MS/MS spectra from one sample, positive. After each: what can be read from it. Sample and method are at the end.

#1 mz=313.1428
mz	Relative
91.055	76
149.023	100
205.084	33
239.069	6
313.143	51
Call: Tentatively Benzyl butyl phthalate, CCCCOC(=O)c1ccccc1C(=O)OCc1ccccc1 or a related isomer (C19H20O4, [M+H]+). Likely class: Benzene and substituted derivatives. Retention time: 1.0 min.
Chance of each structure for C19H20O4 [M+H]+: Benzyl butyl phthalate, CCCCOC(=O)c1ccccc1C(=O)OCc1ccccc1 0.53 | other 0.47
Peaks: 313.143: C19H21O4+ precursor | 239.069: C15H11O3+ (loss of C4H10O) | 149.023: C8H5O3+ | 91.055: C7H7+

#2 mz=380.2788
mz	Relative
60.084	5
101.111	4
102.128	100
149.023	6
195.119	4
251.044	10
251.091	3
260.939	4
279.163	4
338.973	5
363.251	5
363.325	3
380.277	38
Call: Formula candidates: C22H38NO4+ (35% of fragment height). Under C22H38NO4+: peaks explained: 363.251 C22H35O4+, 149.023 C8H5O3+, 102.128 C6H16N+. Retention time: 1.1 min.

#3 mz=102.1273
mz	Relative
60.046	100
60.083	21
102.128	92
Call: Best ion formula, uncertain: C6H16N+. Retention time: 1.0 min.

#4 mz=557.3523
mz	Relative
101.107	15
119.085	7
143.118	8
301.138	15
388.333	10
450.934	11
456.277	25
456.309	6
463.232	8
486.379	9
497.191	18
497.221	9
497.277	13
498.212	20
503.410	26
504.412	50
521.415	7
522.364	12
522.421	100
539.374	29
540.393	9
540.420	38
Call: Small ions: 143.118 C7H15N2O+, 119.085 C9H11+, 101.107 C5H13N2+. Retention time: 1.1 min.

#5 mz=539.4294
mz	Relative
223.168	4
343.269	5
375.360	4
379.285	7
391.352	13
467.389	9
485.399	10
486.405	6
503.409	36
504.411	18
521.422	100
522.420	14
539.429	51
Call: Likely formula C32H58O6 ([M+H]+, ion C32H59O6+). Retention time: 1.6 min.
Chance of each structure for C32H58O6 [M+H]+: 13,20-dioxodotriacontanedioic acid, O=C(O)CCCCCCCCCCCC(=O)CCCCCCC(=O)CCCCCCCCCCCC(=O)O 0.11 | other 0.89
Peaks: 539.429: C32H59O6+ precursor | 521.422: C32H57O5+ (loss of H2O) | 503.409: C32H55O4+ (loss of 2 H2O) | 485.399: C32H53O3+ (loss of 3 H2O) | 467.389: C32H51O2+ (loss of H8O4) | 379.285: C23H39O4+

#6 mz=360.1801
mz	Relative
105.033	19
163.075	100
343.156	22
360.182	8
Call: Tentatively Di(propylene glycol) dibenzoate, CC(COCC(C)OC(=O)c1ccccc1)OC(=O)c1ccccc1 or a related isomer (C20H22O5, [M+NH4]+). Retention time: 1.0 min.
Chance of each structure for C20H22O5 [M+NH4]+: Di(propylene glycol) dibenzoate, CC(COCC(C)OC(=O)c1ccccc1)OC(=O)c1ccccc1 0.40 | 3-(3-benzoyloxypropoxy)propyl benzoate, O=C(OCCCOCCCOC(=O)c1ccccc1)c1ccccc1 0.08 | 2-(2-benzoyloxypropoxy)propyl benzoate, CC(COC(=O)c1ccccc1)OCC(C)OC(=O)c1ccccc1 0.04 | 2-(1-benzoyloxypropan-2-yloxy)propyl benzoate, CC(COC(=O)c1ccccc1)OC(C)COC(=O)c1ccccc1 0.03 | other 0.45
Peaks: 360.182: C20H26NO5+ precursor | 163.075: C10H11O2+ | 105.033: C7H5O+

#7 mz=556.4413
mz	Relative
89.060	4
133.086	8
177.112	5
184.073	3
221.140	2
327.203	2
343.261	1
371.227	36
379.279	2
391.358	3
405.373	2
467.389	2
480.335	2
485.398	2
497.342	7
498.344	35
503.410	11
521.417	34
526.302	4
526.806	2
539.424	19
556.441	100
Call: Tentatively Octaethylene glycol monododecyl ether, CCCCCCCCCCCCOCCOCCOCCOCCOCCOCCOCCOCCO or a related isomer (C28H58O9, [M+NH4]+). Retention time: 1.6 min.

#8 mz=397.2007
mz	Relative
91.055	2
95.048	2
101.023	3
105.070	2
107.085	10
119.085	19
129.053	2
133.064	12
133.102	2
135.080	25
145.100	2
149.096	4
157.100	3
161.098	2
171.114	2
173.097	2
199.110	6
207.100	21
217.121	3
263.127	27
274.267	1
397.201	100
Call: Best ion formula, uncertain: C24H29O5+. Retention time: 1.2 min.
Chance of each structure for C24H30O6 [M+H-H2O]+: Dimethyldibenzylidene sorbitol, Cc1ccc(C2OC3COC(c4ccc(C)c(C)c4)OC3C(C(O)CO)O2)cc1C 0.10 | Cc1cc(C)cc(C2OC3COC(c4cc(C)cc(C)c4)OC3C(C(O)CO)O2)c1 0.03 | other 0.87
Peaks: 397.201: C24H29O5+ precursor | 263.127: C15H19O4+ | 217.121: C14H17O2+ | 157.100: C12H13+ | 149.096: C10H13O+ | 135.080: C9H11O+ | 133.102: C10H13+ | 133.064: C9H9O+ | 119.085: C9H11+ | 107.085: C8H11+ | 105.070: C8H9+ | 101.023: C4H5O3+ | 91.055: C7H7+

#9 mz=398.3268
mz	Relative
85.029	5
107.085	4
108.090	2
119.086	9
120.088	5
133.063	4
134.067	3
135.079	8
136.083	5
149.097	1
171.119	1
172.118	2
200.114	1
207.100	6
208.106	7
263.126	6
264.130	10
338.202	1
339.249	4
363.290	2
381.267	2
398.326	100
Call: Precursor loses H2O + NH3 to 363.290. Small ions: 119.086 C9H11+, 107.085 C8H11+, 85.029 C4H5O2+. Retention time: 1.1 min.

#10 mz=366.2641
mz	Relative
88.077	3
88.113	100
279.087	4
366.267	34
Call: Best ion formula, uncertain: C21H36NO4+. Retention time: 1.0 min.
Peaks: 366.267: C21H36NO4+ precursor | 88.113: C5H14N+

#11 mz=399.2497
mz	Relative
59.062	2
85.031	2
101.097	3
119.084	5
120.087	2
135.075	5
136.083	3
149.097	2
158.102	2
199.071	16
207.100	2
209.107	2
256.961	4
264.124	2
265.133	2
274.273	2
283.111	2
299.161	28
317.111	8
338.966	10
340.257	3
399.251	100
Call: Tentatively Tri(butoxyethyl)phosphate, CCCCOCCOP(=O)(OCCOCCCC)OCCOCCCC (C18H39O7P, [M+H]+). Retention time: 1.2 min.

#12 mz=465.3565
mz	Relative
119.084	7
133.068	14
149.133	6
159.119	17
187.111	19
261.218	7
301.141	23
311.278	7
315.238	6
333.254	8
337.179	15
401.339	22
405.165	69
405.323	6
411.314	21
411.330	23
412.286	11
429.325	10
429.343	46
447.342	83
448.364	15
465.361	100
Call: Best ion formula, uncertain: C28H49O5+. Retention time: 1.1 min.

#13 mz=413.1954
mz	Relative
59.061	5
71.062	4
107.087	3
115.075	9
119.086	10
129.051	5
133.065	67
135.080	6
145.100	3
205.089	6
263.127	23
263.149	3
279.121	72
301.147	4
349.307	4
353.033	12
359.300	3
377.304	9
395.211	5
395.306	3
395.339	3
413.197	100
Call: Likely formula C24H28O6 ([M+H]+, ion C24H29O6+). A better scan would help confirm this. Retention time: 0.9 min.
Peaks: 413.197: C24H29O6+ precursor | 279.121: C15H19O5+ | 263.127: C15H19O4+ | 145.100: C11H13+ | 135.080: C9H11O+ | 133.065: C9H9O+ | 119.086: C9H11+ | 115.075: C6H11O2+

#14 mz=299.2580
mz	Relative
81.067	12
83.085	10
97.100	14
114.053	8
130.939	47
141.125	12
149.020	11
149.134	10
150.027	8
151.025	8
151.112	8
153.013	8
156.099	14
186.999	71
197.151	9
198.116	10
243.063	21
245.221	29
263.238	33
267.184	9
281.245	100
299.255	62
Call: Precursor loses 2 H2O to 263.238. Small ions: 97.100 C7H13+, 83.085 C6H11+. Retention time: 1.1 min.

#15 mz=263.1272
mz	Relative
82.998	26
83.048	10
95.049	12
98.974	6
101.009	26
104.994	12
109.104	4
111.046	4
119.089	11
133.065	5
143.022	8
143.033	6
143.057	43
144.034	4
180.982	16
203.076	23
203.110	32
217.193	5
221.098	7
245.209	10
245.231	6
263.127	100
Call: Best ion formula, uncertain: C15H19O4+. The call may need more than this one scan. Some main peaks are unassigned, so the spectrum may be mixed. Retention time: 1.1 min.

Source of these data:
Method: QTOF positive mode
Run type: pooled QC
Title: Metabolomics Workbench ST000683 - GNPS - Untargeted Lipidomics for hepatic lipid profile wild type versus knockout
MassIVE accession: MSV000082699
